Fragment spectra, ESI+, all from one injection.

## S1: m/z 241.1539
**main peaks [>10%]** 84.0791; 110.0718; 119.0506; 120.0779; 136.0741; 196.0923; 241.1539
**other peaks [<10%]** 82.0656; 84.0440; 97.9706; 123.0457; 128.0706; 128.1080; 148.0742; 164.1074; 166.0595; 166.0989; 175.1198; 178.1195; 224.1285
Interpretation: C12H21N2O3+; most likely C12H20N2O3 as [M+H]+. No structure assigned. A better scan would help confirm this. Estimated probability 0.70. RT = 26 s.
Peak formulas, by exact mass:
- 82.0656 C5H8N+
- 84.0440 C4H6NO+
- 84.0791 C5H10N+
- 119.0506 C8H7O+
- 128.0706 C6H10NO2+
- 128.1080 C7H14NO+
- 136.0741 C8H10NO+
- 148.0742 C9H10NO+
- 164.1074 C10H14NO+
- 224.1285 C12H18NO3+
- 241.1539 C12H21N2O3+ (precursor)

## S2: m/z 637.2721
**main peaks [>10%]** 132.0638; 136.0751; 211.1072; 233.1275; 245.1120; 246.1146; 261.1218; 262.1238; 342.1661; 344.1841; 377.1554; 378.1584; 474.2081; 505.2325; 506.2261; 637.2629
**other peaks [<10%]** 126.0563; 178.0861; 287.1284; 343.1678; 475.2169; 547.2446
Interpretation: C29H41N4O12+; most likely C29H40N4O12 as [M+H]+. No structure assigned. Likely class: Carboxylic acids and derivatives. Estimated probability 0.74. RT = 32 s.
Peak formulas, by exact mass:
- 126.0563 C6H8NO2+
- 136.0751 C8H10NO+
- 178.0861 C10H12NO2+
- 211.1072 C10H15N2O3+
- 233.1275 C13H17N2O2+
- 245.1120 C10H17N2O5+
- 261.1218 C14H17N2O3+
- 475.2169 C23H31N4O7+
- 505.2325 C24H33N4O8+
- 637.2629 C29H41N4O12+ (precursor)

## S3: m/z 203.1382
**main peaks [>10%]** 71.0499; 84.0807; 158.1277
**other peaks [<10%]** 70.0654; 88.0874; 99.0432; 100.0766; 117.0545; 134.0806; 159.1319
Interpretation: Tentative composition C9H19N2O3+. A better scan would help confirm this. Some main peaks are unassigned, so the spectrum may be mixed. RT = 20 s

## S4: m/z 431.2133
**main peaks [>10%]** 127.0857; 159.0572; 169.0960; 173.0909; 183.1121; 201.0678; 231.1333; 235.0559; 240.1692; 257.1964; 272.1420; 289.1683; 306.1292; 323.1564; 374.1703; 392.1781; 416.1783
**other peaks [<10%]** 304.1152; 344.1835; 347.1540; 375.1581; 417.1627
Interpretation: C18H31N4O8+; most likely C18H30N4O8 as [M+H]+. No structure assigned. A better scan would help confirm this. Estimated probability 0.80. RT = 28 s.
Peak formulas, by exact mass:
- 127.0857 C6H11N2O+
- 169.0960 C8H13N2O2+
- 173.0909 C7H13N2O3+
- 183.1121 C9H15N2O2+
- 201.0678 C16H9+
- 231.1333 C10H19N2O4+
- 235.0559 C7H11N2O7+
- 240.1692 C12H22N3O2+
- 257.1964 C12H25N4O2+
- 272.1420 C8H22N3O7+
- 289.1683 C15H21N4O2+
- 347.1540 C13H23N4O7+
Chance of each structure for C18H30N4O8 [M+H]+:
- CC(C)C(NC(=O)C1CC(O)CN1C(=O)C1CC(O)CN1C(=O)C(N)CO)C(=O)O (in silico), p=13%
- other, p=87%

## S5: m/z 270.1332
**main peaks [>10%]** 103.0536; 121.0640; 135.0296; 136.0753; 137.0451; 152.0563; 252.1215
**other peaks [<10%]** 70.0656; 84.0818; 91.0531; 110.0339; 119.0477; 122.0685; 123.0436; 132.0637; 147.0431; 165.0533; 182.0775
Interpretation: C13H20NO5+; most likely C13H19NO5 as [M+H]+. No structure assigned. Likely class: Phenols. A better scan would help confirm this. Estimated probability 0.87. RT = 26 s.
Peak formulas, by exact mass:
- 70.0656 C4H8N+
- 84.0818 C5H10N+
- 91.0531 C7H7+
- 103.0536 C8H7+
- 119.0477 C8H7O+
- 121.0640 C8H9O+
- 123.0436 C7H7O2+
- 132.0637 C5H10NO3+
- 135.0296 C4H7O5+
- 136.0753 C8H10NO+
- 137.0451 C4H9O5+
- 147.0431 C9H7O2+
- 152.0563 C4H10NO5+
- 165.0533 C9H9O3+
- 252.1215 C13H18NO4+

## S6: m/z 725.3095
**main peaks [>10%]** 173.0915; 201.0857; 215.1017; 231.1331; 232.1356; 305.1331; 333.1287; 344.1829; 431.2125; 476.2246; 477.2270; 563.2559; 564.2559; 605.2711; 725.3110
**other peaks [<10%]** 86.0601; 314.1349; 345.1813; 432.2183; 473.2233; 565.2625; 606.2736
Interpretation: Tentative composition C29H49N4O17+. Estimated probability 0.71. RT = 27 s.
Peak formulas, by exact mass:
- 86.0601 C4H8NO+
- 173.0915 C7H13N2O3+
- 201.0857 C8H13N2O4+
- 215.1017 C9H15N2O4+
- 231.1331 C10H19N2O4+
- 476.2246 C20H34N3O10+
- 563.2559 C23H39N4O12+
- 725.3110 C29H49N4O17+ (precursor)

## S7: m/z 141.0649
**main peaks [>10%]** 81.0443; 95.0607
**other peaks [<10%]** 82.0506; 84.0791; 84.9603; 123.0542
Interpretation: Likely imidazole propionate, O=C(O)CCc1c[nH]cn1 (C6H8N2O2, [M+H]+). Likely class: Azoles. Estimated probability 0.70. RT = 17 s.
Peak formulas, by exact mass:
- 81.0443 C4H5N2+ from *Cc1c[nH]cn1
- 95.0607 C5H7N2+
- 123.0542 C6H7N2O+
Chance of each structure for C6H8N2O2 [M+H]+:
- imidazole propionate, O=C(O)CCc1c[nH]cn1, p=70%
- other, p=30%

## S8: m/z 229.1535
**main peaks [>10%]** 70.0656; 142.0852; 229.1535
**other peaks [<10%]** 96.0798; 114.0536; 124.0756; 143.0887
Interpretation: [M]+ of C11H21N2O3; best candidate, uncertain: Tmap, CC(C(=O)N1CCCC1C(=O)[O-])[N+](C)(C)C. Estimated probability 0.68. RT = 24 s.
Peak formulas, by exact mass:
- 70.0656 C4H8N+
- 96.0798 C6H10N+
- 114.0536 C5H8NO2+
- 124.0756 C7H10NO+
- 142.0852 C7H12NO2+
- 229.1535 C11H21N2O3+ (precursor)
Chance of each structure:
- Tmap, CC(C(=O)N1CCCC1C(=O)[O-])[N+](C)(C)C as [M]+, p=68%
- C[N+](C)(C)CCC(=O)N1CCCC1C(=O)O as [M]+ (in silico), p=3%
- other, p=29%

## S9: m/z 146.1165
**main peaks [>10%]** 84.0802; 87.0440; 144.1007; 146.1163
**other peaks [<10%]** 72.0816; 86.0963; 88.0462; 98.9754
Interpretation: [M]+ of C7H16NO2; best candidate, uncertain: Acetylcholine, CC(=O)OCC[N+](C)(C)C. Estimated probability 0.56. RT = 15 s.
Peak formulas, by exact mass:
- 72.0816 C4H10N+
- 84.0802 C5H10N+
- 86.0963 C5H12N+
- 87.0440 C4H7O2+
- 146.1163 C7H16NO2+ (precursor)
Chance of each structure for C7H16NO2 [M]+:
- Acetylcholine, CC(=O)OCC[N+](C)(C)C, p=56%
- Deoxycarnitine, C[N+](C)(C)CCCC(=O)O, p=9%
- other, p=35%

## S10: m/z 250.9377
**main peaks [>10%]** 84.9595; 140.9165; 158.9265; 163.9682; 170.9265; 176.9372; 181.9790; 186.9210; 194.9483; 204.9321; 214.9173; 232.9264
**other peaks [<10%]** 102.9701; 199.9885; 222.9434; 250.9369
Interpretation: Likely inorganic or metal-containing ion. Estimated probability 0.80. RT = 13 s

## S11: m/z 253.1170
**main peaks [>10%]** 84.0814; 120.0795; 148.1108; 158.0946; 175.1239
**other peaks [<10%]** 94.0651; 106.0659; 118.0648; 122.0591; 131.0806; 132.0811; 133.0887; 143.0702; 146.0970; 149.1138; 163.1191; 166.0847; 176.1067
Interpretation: Tentative composition C12H17N2O4+. Estimated probability 0.59. RT = 59 s.
Peak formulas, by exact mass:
- 84.0814 C5H10N+
- 94.0651 C6H8N+
- 106.0659 C7H8N+
- 118.0648 C8H8N+
- 120.0795 C8H10N+
- 122.0591 C7H8NO+
- 131.0806 C5H11N2O2+
- 132.0811 C9H10N+
- 143.0702 C7H11O3+
- 146.0970 C10H12N+
- 148.1108 C10H14N+
- 158.0946 C11H12N+
- 166.0847 C9H12NO2+
- 175.1239 C11H15N2+
- 176.1067 C11H14NO+

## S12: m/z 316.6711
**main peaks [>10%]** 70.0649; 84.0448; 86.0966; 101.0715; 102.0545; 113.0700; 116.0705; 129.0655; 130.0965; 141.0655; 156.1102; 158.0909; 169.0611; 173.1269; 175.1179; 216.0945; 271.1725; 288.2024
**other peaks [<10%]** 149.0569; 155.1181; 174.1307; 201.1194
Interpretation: Low-mass fragments fit 116.0705 C5H10NO2+, 102.0545 C4H8NO2+, 101.0715 C4H9N2O+, 86.0966 C5H12N+, 84.0448 C4H6NO+, 70.0649 C4H8N+. Possible markers: 86.0966 (leucine or isoleucine immonium), 84.0448 (glutamate or glutamine fragment). No confident formula. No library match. RT = 40 s

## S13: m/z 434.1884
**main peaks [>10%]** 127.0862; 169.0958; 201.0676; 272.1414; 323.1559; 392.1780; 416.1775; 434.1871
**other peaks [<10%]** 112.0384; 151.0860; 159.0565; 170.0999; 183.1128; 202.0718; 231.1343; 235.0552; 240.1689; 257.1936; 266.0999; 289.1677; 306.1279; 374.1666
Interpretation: C17H32N5O4S2+; most likely C17H31N5O4S2 as [M+H]+. No structure assigned. Likely class: Carboxylic acids and derivatives. Estimated probability 0.84. RT = 27 s.
Peak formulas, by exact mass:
- 112.0384 C5H6NO2+
- 127.0862 C6H11N2O+
- 151.0860 C8H11N2O+
- 169.0958 C8H13N2O2+
- 183.1128 C9H15N2O2+
- 231.1343 C10H19N2O4+
- 240.1689 C12H22N3O2+
- 374.1666 C15H28N5O2S2+
- 392.1780 C15H30N5O3S2+
- 416.1775 C17H30N5O3S2+
- 434.1871 C17H32N5O4S2+ (precursor)

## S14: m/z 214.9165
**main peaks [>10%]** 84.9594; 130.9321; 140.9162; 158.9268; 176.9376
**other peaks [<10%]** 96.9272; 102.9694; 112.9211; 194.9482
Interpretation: Likely inorganic or metal-containing ion. Estimated probability 0.80. RT = 13 s

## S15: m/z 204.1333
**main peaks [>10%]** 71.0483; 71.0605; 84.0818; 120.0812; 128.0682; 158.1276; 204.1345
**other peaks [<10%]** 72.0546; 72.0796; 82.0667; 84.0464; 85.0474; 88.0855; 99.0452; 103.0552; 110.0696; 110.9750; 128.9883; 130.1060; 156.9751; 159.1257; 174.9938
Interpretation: Neutral losses: CH2O2 to 158.1276. Candidate ion formulas, none certain: C8H18N3O3+ (67% of fragment height). The first would be C8H17N3O3 as [M+H]+. If C8H18N3O3+: assigned ions: 158.1276 C7H16N3O+, 110.0696 C5H8N3+, 99.0452 C5H7O2+, 88.0855 C3H10N3+, 84.0818 C5H10N+, 82.0667 C5H8N+, 72.0796 C4H10N+, 71.0605 C3H7N2+, 71.0483 C4H7O+. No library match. RT = 21 s

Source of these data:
Sample origin: Acinonyx jubatus
Mass spectrometer: maXis
Sample: material: feces; treatment: Special Beef diet; health: unhealthy (liver necrosis syndrome or other condition)
Project: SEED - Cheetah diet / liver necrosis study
Keywords: cheetah, liver, diet, food, fecal
